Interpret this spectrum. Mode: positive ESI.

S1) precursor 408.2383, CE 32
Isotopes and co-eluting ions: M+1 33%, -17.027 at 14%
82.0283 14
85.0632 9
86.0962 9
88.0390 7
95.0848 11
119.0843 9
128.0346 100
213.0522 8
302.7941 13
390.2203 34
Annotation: Ion formula probably C22H34NO6+. Estimated probability 0.71. RT 8.3 min.
Peak formulas, by exact mass: 82.0283 C4H4NO+; 86.0962 C5H12N+; 88.0390 C3H6NO2+; 95.0848 C7H11+; 128.0346 C5H6NO3+

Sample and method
Organism or sample type: Homo sapiens
Mass spectrometer: Thermo Q Exactive HF-X Orbitrap
Birth outcome: Live birth
Clinical group: normal semen quality
Material: seminal plasma
This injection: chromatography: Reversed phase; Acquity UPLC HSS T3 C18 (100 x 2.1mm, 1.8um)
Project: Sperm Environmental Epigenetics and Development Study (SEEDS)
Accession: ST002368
